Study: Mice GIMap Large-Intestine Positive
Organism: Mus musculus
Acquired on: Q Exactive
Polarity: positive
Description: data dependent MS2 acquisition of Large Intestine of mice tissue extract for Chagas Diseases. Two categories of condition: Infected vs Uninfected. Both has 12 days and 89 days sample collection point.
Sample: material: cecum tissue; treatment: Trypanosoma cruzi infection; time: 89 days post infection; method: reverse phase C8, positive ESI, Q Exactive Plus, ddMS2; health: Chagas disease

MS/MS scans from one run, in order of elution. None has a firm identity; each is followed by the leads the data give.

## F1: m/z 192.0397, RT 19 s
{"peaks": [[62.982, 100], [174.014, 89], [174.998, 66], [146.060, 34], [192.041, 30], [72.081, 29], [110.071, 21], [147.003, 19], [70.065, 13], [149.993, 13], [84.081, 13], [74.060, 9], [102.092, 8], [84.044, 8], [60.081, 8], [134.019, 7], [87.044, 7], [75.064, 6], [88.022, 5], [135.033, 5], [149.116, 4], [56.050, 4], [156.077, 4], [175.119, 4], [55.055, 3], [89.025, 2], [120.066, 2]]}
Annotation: Precursor loses C3H6 to 149.993. By mass alone: 87.044 C4H7O2+, 84.044 C4H6NO+.

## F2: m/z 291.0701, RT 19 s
{"peaks": [[159.028, 100, "C5H4N4NaO+ loss of C5H8O4"], [291.071, 18, "C10H12N4NaO5+ precursor"], [84.081, 10, "C5H10N+"], [175.002, 7], [129.102, 3], [130.086, 3], [147.113, 2], [70.065, 2], [178.946, 2]]}
Annotation: [M+Na]+ of C10H12N4O5, probably Inosine, O=c1nc[nH]c2c1ncn2C1OC(CO)C(O)C1O. Class: Purine nucleosides.
Possible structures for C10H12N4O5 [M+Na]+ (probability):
  Inosine, O=c1nc[nH]c2c1ncn2C1OC(CO)C(O)C1O (72%)
  something else (28%)

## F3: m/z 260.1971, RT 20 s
{"peaks": [[84.081, 100, "C5H10N+ loss of C7H16N2O3"], [86.096, 74, "C5H12N+ loss of C7H14N2O3"], [147.113, 57, "C6H15N2O2+ loss of C6H11NO"], [130.086, 52, "C6H12NO2+ loss of C6H14N2O"], [260.196, 51, "C12H26N3O3+ precursor"], [129.102, 46, "C6H13N2O+ loss of C6H13NO2"], [70.065, 10, "C4H8N+ loss of C8H18N2O3"], [242.186, 7, "C12H24N3O2+ loss of H2O"], [69.070, 7, "C5H9+ loss of C7H17N3O3"], [147.076, 5, "C5H11N2O3+ loss of C7H15N"], [84.044, 5, "C4H6NO+ loss of C8H20N2O2"], [130.050, 4, "C5H8NO3+ loss of C7H18N2"], [192.040, 4], [72.081, 3], [126.091, 3], [100.076, 3], [60.045, 3], [101.107, 3], [112.896, 3], [198.975, 2], [243.170, 2], [144.102, 2], [201.934, 2], [104.107, 2]]}
Annotation: Likely formula C12H25N3O3 ([M+H]+, ion C12H26N3O3+). Class: Carboxylic acids and derivatives.
Possible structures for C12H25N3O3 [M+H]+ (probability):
  isoleucyl-lysine, CCC(C)C(N)C(=O)NC(CCCCN)C(=O)O (20%)
  leucyllysine, CC(C)CC(N)C(=O)NC(CCCCN)C(=O)O (12%)
  something else (68%)

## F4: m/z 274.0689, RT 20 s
{"peaks": [[72.081, 100, "C4H10N+"], [70.065, 91, "C4H8N+"], [175.119, 75], [84.081, 51, "C5H10N+ loss of C4H7KO6"], [60.056, 28], [116.071, 28, "C5H10NO2+ loss of C4H7KO4"], [158.092, 18], [274.068, 15, "C9H17KNO6+ precursor"], [142.098, 14], [112.087, 12], [257.161, 12], [129.102, 11], [115.087, 10], [55.055, 10, "C4H7+"], [130.098, 9], [84.044, 8, "C4H6NO+ loss of C5H11KO5"], [86.096, 7, "C5H12N+ loss of C4H5KO6"], [130.086, 6, "C6H12NO2+ loss of C3H5KO4"], [239.150, 6], [104.107, 5, "C5H14NO+ loss of C4H3KO5"], [214.006, 4], [74.060, 4, "C3H8NO+"], [105.110, 4], [60.045, 4, "C2H6NO+"], [114.103, 4], [136.048, 4], [56.050, 4, "C3H6N+"], [215.964, 4]]}
Annotation: Likely formula C9H17NO6 ([M+K]+, ion C9H17KNO6+). Another ion of the same compound would help confirm this.

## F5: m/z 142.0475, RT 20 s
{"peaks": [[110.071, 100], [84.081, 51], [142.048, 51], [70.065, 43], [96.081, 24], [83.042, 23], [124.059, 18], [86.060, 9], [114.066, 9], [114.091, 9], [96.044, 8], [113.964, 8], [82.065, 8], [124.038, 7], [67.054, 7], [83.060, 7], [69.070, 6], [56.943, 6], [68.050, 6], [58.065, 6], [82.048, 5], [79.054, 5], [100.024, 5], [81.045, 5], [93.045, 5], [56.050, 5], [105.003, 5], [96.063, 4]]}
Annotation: Best ion formula, uncertain: C4H9NNaO3+. This scan alone may not settle the call. Much of the strong signal is not assigned to this ion.

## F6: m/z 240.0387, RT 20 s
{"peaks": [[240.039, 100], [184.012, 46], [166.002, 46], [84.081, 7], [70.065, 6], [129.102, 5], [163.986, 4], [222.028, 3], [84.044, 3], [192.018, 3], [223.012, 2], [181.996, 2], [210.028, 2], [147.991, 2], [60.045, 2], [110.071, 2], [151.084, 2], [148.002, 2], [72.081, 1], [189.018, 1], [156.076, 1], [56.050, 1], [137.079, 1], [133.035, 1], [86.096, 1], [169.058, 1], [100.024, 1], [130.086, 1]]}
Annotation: By mass alone: 84.044 C4H6NO+.

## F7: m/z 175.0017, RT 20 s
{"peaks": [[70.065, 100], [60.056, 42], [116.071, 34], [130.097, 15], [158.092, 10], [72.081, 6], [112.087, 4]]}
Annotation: Unassigned.

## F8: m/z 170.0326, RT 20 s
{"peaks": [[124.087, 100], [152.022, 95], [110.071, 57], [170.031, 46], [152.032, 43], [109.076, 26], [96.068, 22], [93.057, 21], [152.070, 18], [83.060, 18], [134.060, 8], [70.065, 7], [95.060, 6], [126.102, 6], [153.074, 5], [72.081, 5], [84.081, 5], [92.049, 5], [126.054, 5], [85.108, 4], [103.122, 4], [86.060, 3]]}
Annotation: The ion is C4H9KN3O2+. Another ion of the same compound would help confirm this.

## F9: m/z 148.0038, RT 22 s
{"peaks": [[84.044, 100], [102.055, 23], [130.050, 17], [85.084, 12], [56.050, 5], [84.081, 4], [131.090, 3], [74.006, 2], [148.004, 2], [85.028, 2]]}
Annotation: The ion is C2H7NNaO3S+. Another ion of the same compound would help confirm this. Much of the strong signal is not assigned to this ion.

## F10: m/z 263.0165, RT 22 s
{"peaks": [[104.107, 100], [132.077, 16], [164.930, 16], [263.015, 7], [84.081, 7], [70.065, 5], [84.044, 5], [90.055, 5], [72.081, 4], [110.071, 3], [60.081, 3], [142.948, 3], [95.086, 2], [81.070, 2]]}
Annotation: By mass alone: 84.044 C4H6NO+.

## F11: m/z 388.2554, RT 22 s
{"peaks": [[84.081, 100, "C5H10N+"], [129.102, 52, "C6H13N2O+"], [86.096, 44, "C5H12N+"], [84.044, 43, "C4H6NO+"], [196.144, 43, "C10H18N3O+ loss of C7H16N2O4"], [371.229, 38, "C17H31N4O5+ loss of NH3"], [370.245, 35, "C17H32N5O4+ loss of H2O"], [388.253, 31, "C17H34N5O5+ precursor"], [130.086, 31, "C6H12NO2+"], [83.060, 31, "C4H7N2+"], [147.113, 25, "C6H15N2O2+"], [129.066, 24, "C5H9N2O2+"], [197.128, 19, "C10H17N2O2+ loss of C7H17N3O3"], [72.081, 16, "C4H10N+"], [70.065, 14, "C4H8N+"], [101.071, 12, "C4H9N2O+"], [214.155, 11, "C10H20N3O2+ loss of C7H14N2O3"], [224.139, 9, "C11H18N3O2+ loss of C6H16N2O3"], [242.150, 8, "C11H20N3O3+ loss of C6H14N2O2"], [69.070, 6, "C5H9+"], [169.133, 5, "C9H17N2O+"], [152.107, 4, "C9H14NO+"], [56.050, 4, "C3H6N+"], [175.119, 4, "C6H15N4O2+"], [242.186, 4, "C12H24N3O2+ loss of C5H10N2O3"], [260.197, 4], [101.107, 3], [114.055, 3]]}
Annotation: Likely formula C17H33N5O5 ([M+H]+, ion C17H34N5O5+). Class: Polypeptides.
Possible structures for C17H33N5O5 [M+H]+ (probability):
  glutaminylisoleucyllysine, CCC(C)C(NC(=O)C(N)CCC(N)=O)C(=O)NC(CCCCN)C(=O)O (16%)
  glutaminylleucyllysine, CC(C)CC(NC(=O)C(N)CCC(N)=O)C(=O)NC(CCCCN)C(=O)O (14%)
  something else (70%)

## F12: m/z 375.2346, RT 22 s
{"peaks": [[375.236, 100, "C15H31N6O5+ precursor"], [84.081, 49, "C5H10N+"], [72.081, 37, "C4H10N+"], [70.065, 35, "C4H8N+"], [175.119, 31, "C6H15N4O2+"], [173.128, 28, "C8H17N2O2+"], [129.102, 27, "C6H13N2O+"], [86.096, 24, "C5H12N+"], [147.113, 20, "C6H15N2O2+"], [130.086, 18, "C6H12NO2+"], [201.124, 14, "C9H17N2O3+ loss of C6H14N4O2"], [116.071, 13, "C5H10NO2+"], [158.092, 10, "C6H12N3O2+"], [60.056, 10], [84.044, 9, "C4H6NO+"], [74.060, 8, "C3H8NO+"], [101.071, 8, "C4H9N2O+"], [260.197, 6, "C12H26N3O3+ loss of C3H5N3O2"], [112.087, 5, "C5H10N3+"], [115.087, 5, "C5H11N2O+"], [56.050, 5, "C3H6N+"], [128.107, 5, "C7H14NO+"], [357.214, 5], [102.055, 4, "C4H8NO2+"], [130.097, 4, "C5H12N3O+"], [85.084, 4], [183.113, 4, "C9H15N2O2+ loss of C6H16N4O3"], [55.055, 3, "C4H7+"]]}
Annotation: [M+H]+ of C15H30N6O5; a weak lead is threonylvalylarginine, CC(C)C(NC(=O)C(N)C(C)O)C(=O)NC(CCCN=C(N)N)C(=O)O or something close to it. Class: Polypeptides.
Possible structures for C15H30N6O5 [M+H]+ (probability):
  threonylvalylarginine, CC(C)C(NC(=O)C(N)C(C)O)C(=O)NC(CCCN=C(N)N)C(=O)O (39%)
  something else (61%)

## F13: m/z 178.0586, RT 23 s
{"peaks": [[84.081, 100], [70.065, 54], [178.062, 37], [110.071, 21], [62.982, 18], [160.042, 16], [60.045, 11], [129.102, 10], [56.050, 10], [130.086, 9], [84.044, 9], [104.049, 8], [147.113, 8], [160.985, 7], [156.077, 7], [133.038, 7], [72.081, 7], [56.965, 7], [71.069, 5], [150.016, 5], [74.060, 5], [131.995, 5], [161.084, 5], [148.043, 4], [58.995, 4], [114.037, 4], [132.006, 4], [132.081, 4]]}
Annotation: The ion is C6H9N3NaO2+.

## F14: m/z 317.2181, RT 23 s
{"peaks": [[84.081, 100, "C5H10N+"], [317.219, 80, "C14H29N4O4+ precursor"], [86.096, 70, "C5H12N+"], [147.113, 50, "C6H15N2O2+ loss of C8H14N2O2"], [143.118, 48, "C7H15N2O+ loss of C7H14N2O3"], [129.102, 43, "C6H13N2O+ loss of C8H16N2O3"], [130.086, 43, "C6H12NO2+ loss of C8H17N3O2"], [169.986, 19], [72.081, 15, "C4H10N+"], [70.065, 9, "C4H8N+"], [204.134, 7, "C8H18N3O3+ loss of C6H11NO"], [75.055, 7, "C2H7N2O+"], [84.044, 6, "C4H6NO+"], [126.091, 5, "C7H12NO+ loss of C7H17N3O3"], [171.113, 4, "C8H15N2O2+ loss of C6H14N2O2"], [219.083, 4], [147.077, 3], [69.070, 3], [175.119, 3], [189.123, 3], [130.050, 2], [101.107, 2], [74.060, 2], [282.181, 2]]}
Annotation: [M+H]+ of C14H28N4O4; a weak lead is isoleucylglycyllysine, CCC(C)C(N)C(=O)NCC(=O)NC(CCCCN)C(=O)O or something close to it. Class: Polypeptides.
Possible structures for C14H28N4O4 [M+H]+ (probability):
  leucylglycyllysine, CC(C)CC(N)C(=O)NCC(=O)NC(CCCCN)C(=O)O (9%)
  isoleucylglycyllysine, CCC(C)C(N)C(=O)NCC(=O)NC(CCCCN)C(=O)O (7%)
  glycylisoleucyllysine, CCC(C)C(NC(=O)CN)C(=O)NC(CCCCN)C(=O)O (4%)
  something else (80%)

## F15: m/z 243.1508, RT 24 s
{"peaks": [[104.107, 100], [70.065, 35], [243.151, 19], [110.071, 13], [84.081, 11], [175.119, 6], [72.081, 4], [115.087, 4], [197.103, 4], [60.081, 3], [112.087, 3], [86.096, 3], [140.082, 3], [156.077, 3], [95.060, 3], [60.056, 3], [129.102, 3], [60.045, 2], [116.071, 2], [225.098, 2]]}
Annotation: By mass alone: 104.107 C5H14NO+, 84.081 C5H10N+, 70.065 C4H8N+. Commonly read as 104.107 (choline), 70.065 (proline immonium), though other structures fit.

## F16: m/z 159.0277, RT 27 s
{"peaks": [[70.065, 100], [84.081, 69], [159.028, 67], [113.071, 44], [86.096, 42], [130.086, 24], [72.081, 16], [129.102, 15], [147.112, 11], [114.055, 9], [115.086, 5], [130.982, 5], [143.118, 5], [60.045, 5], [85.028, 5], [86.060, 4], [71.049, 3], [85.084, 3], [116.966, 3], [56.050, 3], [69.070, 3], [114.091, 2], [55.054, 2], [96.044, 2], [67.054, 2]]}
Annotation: No confident match or formula.

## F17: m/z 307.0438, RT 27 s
{"peaks": [[307.043, 100, "C10H12KN4O5+ precursor"], [175.002, 44, "C5H4KN4O+ loss of C5H8O4"], [84.044, 16, "C4H6NO+"], [84.081, 13, "C5H10N+"], [70.065, 11, "C4H8N+"], [110.071, 10, "C5H8N3+ loss of C5H4KNO5"], [130.050, 8, "C5H8NO3+ loss of C5H4KN3O2"], [104.107, 4], [129.102, 3], [136.076, 3, "C8H10NO+ loss of C2H2KN3O4"], [182.082, 3, "C9H12NO3+ loss of CKN3O2"], [72.081, 3, "C4H10N+"], [67.054, 3, "C5H7+"], [81.070, 3, "C6H9+"], [175.022, 2], [95.085, 2, "C7H11+"], [231.043, 2], [165.054, 2], [56.050, 2, "C3H6N+"], [76.039, 2, "C2H6NO2+"], [102.055, 1], [130.086, 1], [70.951, 1], [60.044, 1], [123.044, 1], [122.071, 1], [141.102, 1], [74.060, 1]]}
Annotation: [M+K]+ of C10H12N4O5, probably Inosine, O=c1nc[nH]c2c1ncn2C1OC(CO)C(O)C1O. Another ion of the same compound would help confirm this.

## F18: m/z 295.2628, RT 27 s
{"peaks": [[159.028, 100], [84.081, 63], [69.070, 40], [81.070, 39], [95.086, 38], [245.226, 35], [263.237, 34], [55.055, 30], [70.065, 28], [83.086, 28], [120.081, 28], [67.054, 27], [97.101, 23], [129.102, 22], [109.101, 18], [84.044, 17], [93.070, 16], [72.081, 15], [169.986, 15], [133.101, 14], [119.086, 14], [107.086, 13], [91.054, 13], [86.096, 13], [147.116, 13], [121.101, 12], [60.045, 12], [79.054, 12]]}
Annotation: Precursor loses CH4O to 263.237. By mass alone: 121.101 C9H13+, 109.101 C8H13+, 107.086 C8H11+, 97.101 C7H13+, 95.086 C7H11+, 93.070 C7H9+, 91.054 C7H7+, 86.096 C5H12N+, 84.081 C5H10N+, 84.044 C4H6NO+, 83.086 C6H11+, 81.070 C6H9+, 79.054 C6H7+, 72.081 C4H10N+, 70.065 C4H8N+, 69.070 C5H9+, 67.054 C5H7+, 60.045 C2H6NO+, 55.055 C4H7+. Commonly read as 84.081 (lysine or pipecolate immonium), 84.044 (glutamate or glutamine fragment), 70.065 (proline immonium), though other structures fit.

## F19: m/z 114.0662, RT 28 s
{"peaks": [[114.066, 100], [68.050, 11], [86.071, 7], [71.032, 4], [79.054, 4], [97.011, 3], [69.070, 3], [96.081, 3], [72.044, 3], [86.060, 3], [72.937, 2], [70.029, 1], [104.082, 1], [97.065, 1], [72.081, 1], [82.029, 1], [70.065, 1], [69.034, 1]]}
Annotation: The ion is C4H8N3O+.
